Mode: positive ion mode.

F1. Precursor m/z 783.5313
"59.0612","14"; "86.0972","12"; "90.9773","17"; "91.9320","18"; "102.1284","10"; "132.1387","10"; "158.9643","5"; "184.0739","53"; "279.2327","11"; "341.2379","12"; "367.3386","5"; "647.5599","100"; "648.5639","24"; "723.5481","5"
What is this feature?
Small ions: 132.1387 C7H18NO+, 102.1284 C6H16N+, 86.0972 C5H12N+, 59.0612 C2H7N2+. It comes off at 15.1 min.

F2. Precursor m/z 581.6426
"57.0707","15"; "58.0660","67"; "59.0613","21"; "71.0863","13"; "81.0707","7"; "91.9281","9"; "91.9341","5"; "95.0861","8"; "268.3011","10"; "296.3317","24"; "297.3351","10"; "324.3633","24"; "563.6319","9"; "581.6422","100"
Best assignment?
Precursor loses H2O to 563.6319. Small ions: 95.0861 C7H11+, 81.0707 C6H9+, 71.0863 C5H11+, 59.0613 C2H7N2+, 58.0660 C3H8N+, 57.0707 C4H9+. It comes off at 15.5 min.

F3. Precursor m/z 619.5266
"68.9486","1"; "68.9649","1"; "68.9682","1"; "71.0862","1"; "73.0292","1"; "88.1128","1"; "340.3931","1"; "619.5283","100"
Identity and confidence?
Ion formula C37H72NaO5+; adduct and structure open. This ion alone may not settle the call. It comes off at 15.7 min.

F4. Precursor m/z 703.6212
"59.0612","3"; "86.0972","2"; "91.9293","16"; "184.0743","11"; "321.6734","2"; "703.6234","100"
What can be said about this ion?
Small ions: 86.0972 C5H12N+, 59.0612 C2H7N2+. It comes off at 15.7 min.

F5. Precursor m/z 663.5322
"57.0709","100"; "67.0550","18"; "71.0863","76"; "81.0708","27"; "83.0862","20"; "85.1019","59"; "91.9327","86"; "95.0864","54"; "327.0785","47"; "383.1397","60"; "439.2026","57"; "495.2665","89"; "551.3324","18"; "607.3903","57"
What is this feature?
Ion formula C39H76KO5+; adduct and structure open. This ion alone may not settle the call. It comes off at 15.8 min.

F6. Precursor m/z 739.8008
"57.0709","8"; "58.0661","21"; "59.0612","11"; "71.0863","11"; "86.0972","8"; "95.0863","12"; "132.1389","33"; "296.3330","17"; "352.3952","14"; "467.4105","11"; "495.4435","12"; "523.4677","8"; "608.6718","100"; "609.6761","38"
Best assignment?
Small ions: 132.1389 C7H18NO+, 95.0863 C7H11+, 86.0972 C5H12N+, 71.0863 C5H11+, 59.0612 C2H7N2+, 58.0661 C3H8N+, 57.0709 C4H9+. It comes off at 15.8 min.

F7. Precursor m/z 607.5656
"57.0708","35" = C4H9+; "58.0661","7"; "67.0551","13" = C5H7+; "69.0708","8" = C5H9+; "71.0864","36" = C5H11+; "81.0707","21" = C6H9+; "83.0863","11" = C6H11+; "85.1019","25" = C6H13+; "95.0862","28" = C7H11+; "97.1019","10" = C7H13+; "109.1018","14" = C8H13+; "123.1170","5" = C9H15+; "296.3325","4"; "607.5673","100" = precursor
What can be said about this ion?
C39H75O4+; most likely C39H76O5 as [M+H-H2O]+. No structure assigned. It comes off at 15.9 min.

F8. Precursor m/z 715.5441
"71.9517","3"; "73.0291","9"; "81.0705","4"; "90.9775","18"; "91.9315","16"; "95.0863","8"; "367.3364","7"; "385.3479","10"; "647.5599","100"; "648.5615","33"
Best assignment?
Small ions: 95.0863 C7H11+, 73.0291 C3H5O2+. It comes off at 15.9 min.

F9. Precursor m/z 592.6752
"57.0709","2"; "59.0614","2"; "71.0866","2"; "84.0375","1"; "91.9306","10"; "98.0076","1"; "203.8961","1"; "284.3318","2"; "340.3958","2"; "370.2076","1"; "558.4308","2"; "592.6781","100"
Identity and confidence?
Tentative composition C41H86N+. It comes off at 16.0 min.

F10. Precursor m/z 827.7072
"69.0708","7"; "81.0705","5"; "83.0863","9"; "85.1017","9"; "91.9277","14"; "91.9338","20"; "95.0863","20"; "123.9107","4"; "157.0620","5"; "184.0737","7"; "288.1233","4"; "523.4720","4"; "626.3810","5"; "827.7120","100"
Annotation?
Small ions: 95.0863 C7H11+, 85.1017 C6H13+, 83.0863 C6H11+, 81.0705 C6H9+, 69.0708 C5H9+. It comes off at 16.6 min.

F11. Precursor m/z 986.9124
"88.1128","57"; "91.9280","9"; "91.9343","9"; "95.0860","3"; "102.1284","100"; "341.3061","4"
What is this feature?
Tentative composition C63H120NO6+. A better scan would help confirm this. It comes off at 17.0 min.

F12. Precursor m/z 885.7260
"67.0551","28" = C5H7+; "69.0705","29" = C5H9+; "71.0864","80" = C5H11+; "81.0708","71" = C6H9+; "83.0863","35" = C6H11+; "85.1020","72" = C6H13+; "91.9314","27"; "95.0858","40" = C7H11+; "97.1017","23" = C7H13+; "445.9238","22"; "542.8770","24"; "563.5378","100"; "564.5433","24"; "599.5001","28"
Best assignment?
Tentative composition C54H102KO6+. This ion alone may not settle the call. It comes off at 17.0 min.

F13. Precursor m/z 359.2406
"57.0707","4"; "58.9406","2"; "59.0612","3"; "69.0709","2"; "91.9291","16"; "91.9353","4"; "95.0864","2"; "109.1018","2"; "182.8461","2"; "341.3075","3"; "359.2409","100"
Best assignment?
Ion formula C17H36NaO6+; adduct and structure open. This ion alone may not settle the call. It comes off at 17.7 min.

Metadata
Source: Homo sapiens
Instrument: Q-Exactive
Preparation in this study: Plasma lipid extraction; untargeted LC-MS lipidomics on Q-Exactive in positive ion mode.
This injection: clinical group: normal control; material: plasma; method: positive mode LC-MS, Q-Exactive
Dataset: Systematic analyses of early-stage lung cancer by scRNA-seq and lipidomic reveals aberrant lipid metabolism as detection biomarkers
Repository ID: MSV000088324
